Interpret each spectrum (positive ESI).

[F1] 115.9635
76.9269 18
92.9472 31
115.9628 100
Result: Reads as inorganic or metal-containing ion. A better scan would help confirm this. RT 9.6 min.

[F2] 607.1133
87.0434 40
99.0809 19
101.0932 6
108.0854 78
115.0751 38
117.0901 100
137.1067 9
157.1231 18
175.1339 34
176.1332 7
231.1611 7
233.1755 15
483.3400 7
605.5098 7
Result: By mass alone: 137.1067 C8H13N2+, 115.0751 C6H11O2+, 87.0434 C4H7O2+. RT 9.6 min.

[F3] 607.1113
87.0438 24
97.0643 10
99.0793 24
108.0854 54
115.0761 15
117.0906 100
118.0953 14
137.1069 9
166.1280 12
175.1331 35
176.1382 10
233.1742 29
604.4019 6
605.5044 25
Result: By mass alone: 137.1069 C8H13N2+, 117.0906 C6H13O2+, 97.0643 C6H9O+, 87.0438 C4H7O2+. RT 9.6 min.

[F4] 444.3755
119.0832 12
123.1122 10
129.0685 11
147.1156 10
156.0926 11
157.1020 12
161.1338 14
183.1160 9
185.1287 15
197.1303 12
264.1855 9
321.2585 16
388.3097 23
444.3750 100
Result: Unassigned. RT 9.6 min.

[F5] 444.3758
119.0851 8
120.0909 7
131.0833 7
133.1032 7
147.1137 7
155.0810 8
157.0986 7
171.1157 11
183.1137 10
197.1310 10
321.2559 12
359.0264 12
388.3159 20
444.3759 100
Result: By mass alone: 155.0810 C7H11N2O2+, 119.0851 C9H11+. RT 9.6 min.

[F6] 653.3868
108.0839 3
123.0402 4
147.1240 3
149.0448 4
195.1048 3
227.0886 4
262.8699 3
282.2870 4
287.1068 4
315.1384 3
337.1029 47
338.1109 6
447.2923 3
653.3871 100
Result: By mass alone: 147.1240 C5H15N4O+. RT 9.7 min.

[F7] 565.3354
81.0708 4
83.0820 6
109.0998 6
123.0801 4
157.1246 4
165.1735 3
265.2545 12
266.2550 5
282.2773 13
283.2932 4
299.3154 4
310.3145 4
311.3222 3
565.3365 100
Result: By mass alone: 123.0801 C8H11O+. RT 9.7 min.

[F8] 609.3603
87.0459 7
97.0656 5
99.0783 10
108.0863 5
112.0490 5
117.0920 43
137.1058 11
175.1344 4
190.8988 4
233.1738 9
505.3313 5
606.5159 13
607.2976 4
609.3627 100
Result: No annotation. RT 9.7 min.

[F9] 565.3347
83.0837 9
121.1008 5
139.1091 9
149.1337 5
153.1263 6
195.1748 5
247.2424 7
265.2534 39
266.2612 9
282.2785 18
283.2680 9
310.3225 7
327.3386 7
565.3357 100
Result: By mass alone: 121.1008 C9H13+. RT 9.7 min.

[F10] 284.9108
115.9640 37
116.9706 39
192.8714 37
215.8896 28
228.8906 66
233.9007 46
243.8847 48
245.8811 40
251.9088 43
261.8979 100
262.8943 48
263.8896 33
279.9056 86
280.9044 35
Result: Reads as inorganic or metal-containing ion. RT 9.8 min.

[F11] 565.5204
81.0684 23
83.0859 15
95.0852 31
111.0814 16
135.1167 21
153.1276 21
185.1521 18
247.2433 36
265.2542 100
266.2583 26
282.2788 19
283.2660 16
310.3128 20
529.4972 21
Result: Composition C36H69O4+; not identified further. A better scan would help confirm this. RT 9.8 min.

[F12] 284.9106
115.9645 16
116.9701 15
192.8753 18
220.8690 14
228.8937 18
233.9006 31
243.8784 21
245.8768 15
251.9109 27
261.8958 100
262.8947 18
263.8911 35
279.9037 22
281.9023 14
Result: Reads as inorganic or metal-containing ion. RT 9.8 min.

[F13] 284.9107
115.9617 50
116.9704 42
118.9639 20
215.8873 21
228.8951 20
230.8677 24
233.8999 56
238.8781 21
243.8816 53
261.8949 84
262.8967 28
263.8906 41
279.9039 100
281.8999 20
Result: Reads as inorganic or metal-containing ion. RT 9.8 min.

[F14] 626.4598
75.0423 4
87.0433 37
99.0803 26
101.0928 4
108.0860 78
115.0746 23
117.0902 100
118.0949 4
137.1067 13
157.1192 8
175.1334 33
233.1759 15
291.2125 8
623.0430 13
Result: By mass alone: 137.1067 C8H13N2+, 117.0902 C6H13O2+, 115.0746 C6H11O2+, 99.0803 C6H11O+. RT 9.9 min.

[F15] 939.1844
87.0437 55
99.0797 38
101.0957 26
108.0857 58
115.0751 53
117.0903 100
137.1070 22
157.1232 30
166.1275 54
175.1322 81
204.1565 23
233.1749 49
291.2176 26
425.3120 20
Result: By mass alone: 137.1070 C8H13N2+, 117.0903 C6H13O2+, 115.0751 C6H11O2+, 101.0957 C6H13O+, 87.0437 C4H7O2+. RT 9.9 min.

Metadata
Organism: Homo sapiens
Acquired on: maXis
Sample: material: stool; extract: ethanol extraction; recent antibiotic use: <1 week
Study: CMI - UVA Fecal Metabolomics 10.11.2018
